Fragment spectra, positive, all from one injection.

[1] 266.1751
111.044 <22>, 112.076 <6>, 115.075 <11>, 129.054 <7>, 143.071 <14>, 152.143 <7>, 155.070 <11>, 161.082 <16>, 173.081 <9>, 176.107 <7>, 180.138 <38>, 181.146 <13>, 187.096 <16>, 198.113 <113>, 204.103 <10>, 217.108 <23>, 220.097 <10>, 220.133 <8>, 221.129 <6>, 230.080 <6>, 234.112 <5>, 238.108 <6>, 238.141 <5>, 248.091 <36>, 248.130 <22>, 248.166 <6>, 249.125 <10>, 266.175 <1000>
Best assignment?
Best ion formula, uncertain: C15H24NO3+. A better scan would help confirm this. Estimated probability 0.86. RT 2.3 min.
Peaks: 111.044 C6H7O2+; 112.076 C6H10NO+; 115.075 C6H11O2+; 129.054 C6H9O3+; 143.071 C7H11O3+; 152.143 C10H18N+; 155.070 C8H11O3+; 176.107 C11H14NO+; 180.138 C11H18NO+; 198.113 C10H16NO3+; 204.103 C12H14NO2+; 220.133 C13H18NO2+; 266.175 C15H24NO3+ precursor

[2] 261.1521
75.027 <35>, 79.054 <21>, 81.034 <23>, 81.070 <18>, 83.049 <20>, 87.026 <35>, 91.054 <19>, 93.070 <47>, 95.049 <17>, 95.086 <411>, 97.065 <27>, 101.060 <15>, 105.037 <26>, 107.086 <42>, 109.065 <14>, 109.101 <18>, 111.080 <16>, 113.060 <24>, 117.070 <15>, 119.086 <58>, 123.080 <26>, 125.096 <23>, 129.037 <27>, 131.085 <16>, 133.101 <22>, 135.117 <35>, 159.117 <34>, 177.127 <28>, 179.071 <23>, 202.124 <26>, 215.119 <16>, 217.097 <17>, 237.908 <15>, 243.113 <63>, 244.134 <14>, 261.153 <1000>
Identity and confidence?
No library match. Ranked ion formulas (unconfirmed): C13H25O3S+ (86% of fragment height). Assuming C13H25O3S+: main product ions: 177.127 C12H17O+, 159.117 C12H15+, 135.117 C10H15+, 133.101 C10H13+, 129.037 C6H9OS+, 125.096 C8H13O+, 123.080 C8H11O+, 119.086 C9H11+, 113.060 C6H9O2+, 111.080 C7H11O+, 109.101 C8H13+, 107.086 C8H11+, 105.037 C4H9OS+, 97.065 C6H9O+, 95.086 C7H11+, 95.049 C6H7O+, 93.070 C7H9+, 91.054 C7H7+, 87.026 C4H7S+, 83.049 C5H7O+, 81.070 C6H9+, 81.034 C5H5O+, 79.054 C6H7+, 75.027 C3H7S+. RT 2.4 min.

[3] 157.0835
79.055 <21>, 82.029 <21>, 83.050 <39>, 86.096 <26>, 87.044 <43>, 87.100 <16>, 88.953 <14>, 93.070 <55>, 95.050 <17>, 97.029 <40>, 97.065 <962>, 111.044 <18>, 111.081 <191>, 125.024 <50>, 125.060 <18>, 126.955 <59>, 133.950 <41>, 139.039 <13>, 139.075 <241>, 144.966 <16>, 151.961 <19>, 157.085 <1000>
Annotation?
[M+Na]+ of C6H14O3; best candidate, uncertain: 2-(2-Ethoxyethoxy)ethanol, CCOCCOCCO. Class: Organooxygen compounds. Another ion of the same compound would help confirm this. Estimated probability 0.65. RT 2.4 min.
Peaks: 83.050 C5H7O+; 87.044 C4H7O2+; 97.065 C6H9O+; 157.085 C6H14NaO3+ precursor

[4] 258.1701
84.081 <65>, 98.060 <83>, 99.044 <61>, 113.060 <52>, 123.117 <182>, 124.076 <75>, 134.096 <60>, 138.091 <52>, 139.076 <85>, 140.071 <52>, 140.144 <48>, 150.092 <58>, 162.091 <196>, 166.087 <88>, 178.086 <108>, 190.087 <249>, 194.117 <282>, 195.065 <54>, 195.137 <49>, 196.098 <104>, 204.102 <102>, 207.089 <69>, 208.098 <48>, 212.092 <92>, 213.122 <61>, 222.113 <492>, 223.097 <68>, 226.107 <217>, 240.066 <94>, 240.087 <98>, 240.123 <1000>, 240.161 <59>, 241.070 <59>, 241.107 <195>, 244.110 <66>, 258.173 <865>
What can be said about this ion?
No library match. No formula scored well. By mass alone: 140.071 C7H10NO2+, 139.076 C8H11O2+, 138.091 C8H12NO+, 124.076 C7H10NO+, 123.117 C9H15+, 113.060 C6H9O2+, 99.044 C5H7O2+, 98.060 C5H8NO+, 84.081 C5H10N+. RT 2.4 min.

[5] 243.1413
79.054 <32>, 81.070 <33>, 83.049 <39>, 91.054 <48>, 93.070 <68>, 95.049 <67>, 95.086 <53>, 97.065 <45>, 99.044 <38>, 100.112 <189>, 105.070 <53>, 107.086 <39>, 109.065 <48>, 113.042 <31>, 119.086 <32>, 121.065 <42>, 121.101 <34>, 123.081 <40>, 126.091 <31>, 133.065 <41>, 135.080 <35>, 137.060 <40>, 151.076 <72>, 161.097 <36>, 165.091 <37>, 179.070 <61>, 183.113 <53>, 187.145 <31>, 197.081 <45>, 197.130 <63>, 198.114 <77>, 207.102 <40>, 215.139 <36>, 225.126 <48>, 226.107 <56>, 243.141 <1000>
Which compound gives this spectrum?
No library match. No formula scored well. By mass alone: 123.081 C8H11O+, 121.101 C9H13+, 109.065 C7H9O+, 107.086 C8H11+, 99.044 C5H7O2+, 97.065 C6H9O+, 95.086 C7H11+, 95.049 C6H7O+, 93.070 C7H9+, 83.049 C5H7O+, 81.070 C6H9+, 79.054 C6H7+. RT 2.5 min.

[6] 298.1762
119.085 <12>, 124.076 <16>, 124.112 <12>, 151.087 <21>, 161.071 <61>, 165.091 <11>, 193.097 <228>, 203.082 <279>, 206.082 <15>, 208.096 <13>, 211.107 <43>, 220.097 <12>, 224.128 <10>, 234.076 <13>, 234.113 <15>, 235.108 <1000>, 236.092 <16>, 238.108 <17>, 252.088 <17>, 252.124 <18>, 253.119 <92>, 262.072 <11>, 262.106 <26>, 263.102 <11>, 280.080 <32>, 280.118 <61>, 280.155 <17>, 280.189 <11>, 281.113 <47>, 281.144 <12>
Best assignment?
Best ion formula, uncertain: C14H24N3O4+. Estimated probability 0.84. RT 2.5 min.
Peaks: 161.071 C9H9N2O+; 193.097 C10H13N2O2+; 203.082 C11H11N2O2+; 211.107 C10H15N2O3+; 235.108 C12H15N2O3+; 253.119 C12H17N2O4+

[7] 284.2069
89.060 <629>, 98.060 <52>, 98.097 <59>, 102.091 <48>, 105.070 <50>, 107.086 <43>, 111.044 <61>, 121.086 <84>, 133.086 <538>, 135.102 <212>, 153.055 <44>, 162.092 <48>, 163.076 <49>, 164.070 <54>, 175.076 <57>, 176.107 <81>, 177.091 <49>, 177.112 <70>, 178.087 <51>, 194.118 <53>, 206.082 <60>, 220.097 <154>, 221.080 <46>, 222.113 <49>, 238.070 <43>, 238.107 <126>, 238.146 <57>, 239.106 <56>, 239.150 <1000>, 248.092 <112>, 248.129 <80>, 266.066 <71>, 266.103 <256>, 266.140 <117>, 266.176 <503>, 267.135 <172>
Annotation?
Likely formula C12H26O6 ([M+NH4]+, ion C12H30NO6+). Class: Organooxygen compounds. Estimated probability 0.88. RT 2.5 min.
Peaks: 89.060 C4H9O2+; 105.070 C8H9+; 107.086 C8H11+; 111.044 C6H7O2+; 121.086 C5H13O3+; 133.086 C6H13O3+; 135.102 C6H15O3+; 239.150 C10H23O6+
Ranked candidates for C12H26O6 [M+NH4]+: 41% 3,6,9,12,15-Pentaoxaheptadecan-1-ol, CCOCCOCCOCCOCCOCCO; 59% none of these

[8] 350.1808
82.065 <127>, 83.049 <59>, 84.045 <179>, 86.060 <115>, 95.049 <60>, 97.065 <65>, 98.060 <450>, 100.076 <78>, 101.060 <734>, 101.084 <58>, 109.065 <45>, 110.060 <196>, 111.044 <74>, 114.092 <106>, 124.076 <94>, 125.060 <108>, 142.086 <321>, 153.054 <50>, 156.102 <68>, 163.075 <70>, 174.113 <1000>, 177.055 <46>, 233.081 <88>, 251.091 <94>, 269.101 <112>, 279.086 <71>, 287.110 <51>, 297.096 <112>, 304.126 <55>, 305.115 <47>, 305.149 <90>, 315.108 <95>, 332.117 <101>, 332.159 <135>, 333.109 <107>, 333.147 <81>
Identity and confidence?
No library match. Ranked ion formulas (unconfirmed): C15H28NO8+ (77% of fragment height). Assuming C15H28NO8+: fragment formulas: 269.101 C13H17O6+, 251.091 C13H15O5+, 233.081 C13H13O4+, 177.055 C10H9O3+, 174.113 C8H16NO3+, 163.075 C10H11O2+, 156.102 C8H14NO2+, 153.054 C8H9O3+, 125.060 C7H9O2+, 111.044 C6H7O2+, 109.065 C7H9O+, 101.060 C5H9O2+, 97.065 C6H9O+, 95.049 C6H7O+, 83.049 C5H7O+. RT 2.6 min.

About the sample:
Source given for the study: environmental samples
Mass spectrometer: Q Exactive
Material: reef water dissolved organic matter
Setting: coral reef
Study: Moorea2021 Diel PearlJam Recharge
Accession: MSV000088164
